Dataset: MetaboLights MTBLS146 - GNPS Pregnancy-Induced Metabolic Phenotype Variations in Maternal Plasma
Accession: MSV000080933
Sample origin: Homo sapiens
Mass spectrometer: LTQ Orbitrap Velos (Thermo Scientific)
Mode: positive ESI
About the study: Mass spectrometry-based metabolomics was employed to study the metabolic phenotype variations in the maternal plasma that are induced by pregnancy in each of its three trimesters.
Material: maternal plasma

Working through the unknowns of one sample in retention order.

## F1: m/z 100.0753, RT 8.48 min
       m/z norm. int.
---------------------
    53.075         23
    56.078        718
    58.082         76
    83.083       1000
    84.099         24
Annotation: Ion formula probably C5H10NO+. Some main peaks are unassigned, so the spectrum may be mixed.

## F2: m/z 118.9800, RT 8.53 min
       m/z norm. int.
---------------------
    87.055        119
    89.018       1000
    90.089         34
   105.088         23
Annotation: Reads as inorganic or metal-containing ion. This scan alone may not settle the call.

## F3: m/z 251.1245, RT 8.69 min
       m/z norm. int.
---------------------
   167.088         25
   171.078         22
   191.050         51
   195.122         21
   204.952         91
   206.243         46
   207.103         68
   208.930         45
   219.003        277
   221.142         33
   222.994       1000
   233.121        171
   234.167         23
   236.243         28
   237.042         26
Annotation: Composition C12H20NaO4+; not identified further. This ion alone may not settle the call. Some main peaks are unassigned, so the spectrum may be mixed.

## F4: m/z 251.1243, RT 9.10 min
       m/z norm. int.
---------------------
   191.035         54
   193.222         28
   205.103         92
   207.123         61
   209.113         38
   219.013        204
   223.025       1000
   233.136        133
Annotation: Ion formula probably C12H20NaO4+. This ion alone may not settle the call. Some main peaks are unassigned, so the spectrum may be mixed.

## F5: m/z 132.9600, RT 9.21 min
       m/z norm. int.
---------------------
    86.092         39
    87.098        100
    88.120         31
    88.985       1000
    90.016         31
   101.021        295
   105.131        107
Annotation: Reads as inorganic or metal-containing ion. This scan alone may not settle the call.

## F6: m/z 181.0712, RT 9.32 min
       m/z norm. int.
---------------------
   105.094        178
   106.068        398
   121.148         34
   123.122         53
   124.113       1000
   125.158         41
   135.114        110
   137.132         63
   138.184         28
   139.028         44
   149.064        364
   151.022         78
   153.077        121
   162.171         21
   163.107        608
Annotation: Ion formula probably C7H9N4O2+. This scan alone may not settle the call. Some main peaks are unassigned, so the spectrum may be mixed.

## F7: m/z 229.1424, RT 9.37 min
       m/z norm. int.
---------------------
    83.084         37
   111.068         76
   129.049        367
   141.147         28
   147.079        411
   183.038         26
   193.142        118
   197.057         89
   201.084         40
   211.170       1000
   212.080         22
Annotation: Ion formula probably C12H21O4+. This scan alone may not settle the call. Some main peaks are unassigned, so the spectrum may be mixed.

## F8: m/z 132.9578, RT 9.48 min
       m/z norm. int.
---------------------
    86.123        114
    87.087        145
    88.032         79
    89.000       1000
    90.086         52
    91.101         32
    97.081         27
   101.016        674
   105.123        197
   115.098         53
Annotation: Reads as inorganic or metal-containing ion. This scan alone may not settle the call.

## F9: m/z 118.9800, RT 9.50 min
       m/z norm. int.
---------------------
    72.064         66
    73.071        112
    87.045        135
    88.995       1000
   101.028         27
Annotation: Reads as inorganic or metal-containing ion. This scan alone may not settle the call.

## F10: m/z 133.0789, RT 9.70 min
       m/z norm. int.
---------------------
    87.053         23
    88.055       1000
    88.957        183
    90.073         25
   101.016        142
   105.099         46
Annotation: Ion formula probably C5H13N2S+. This scan alone may not settle the call. Some main peaks are unassigned, so the spectrum may be mixed.

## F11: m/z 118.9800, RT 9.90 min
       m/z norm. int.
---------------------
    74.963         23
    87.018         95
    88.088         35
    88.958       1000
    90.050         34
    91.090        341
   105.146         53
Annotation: Reads as inorganic or metal-containing ion. This scan alone may not settle the call.

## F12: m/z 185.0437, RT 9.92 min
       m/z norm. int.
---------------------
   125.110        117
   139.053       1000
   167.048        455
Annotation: Ion formula probably C8H9O5+. This scan alone may not settle the call. Some main peaks are unassigned, so the spectrum may be mixed.

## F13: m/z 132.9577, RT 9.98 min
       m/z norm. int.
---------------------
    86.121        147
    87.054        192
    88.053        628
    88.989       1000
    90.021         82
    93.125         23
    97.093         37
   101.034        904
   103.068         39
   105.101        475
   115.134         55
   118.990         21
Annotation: Reads as inorganic or metal-containing ion. This scan alone may not settle the call.

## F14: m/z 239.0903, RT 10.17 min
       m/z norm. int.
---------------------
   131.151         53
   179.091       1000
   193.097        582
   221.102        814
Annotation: Ion formula probably C12H15O5+. This scan alone may not settle the call. Some main peaks are unassigned, so the spectrum may be mixed.

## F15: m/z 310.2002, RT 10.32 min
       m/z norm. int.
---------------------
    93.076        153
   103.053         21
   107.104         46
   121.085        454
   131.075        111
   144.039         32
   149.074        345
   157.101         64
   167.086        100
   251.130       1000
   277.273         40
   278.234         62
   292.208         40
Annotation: Ion formula probably C15H29NNaO4+. This ion alone may not settle the call. Some main peaks are unassigned, so the spectrum may be mixed.
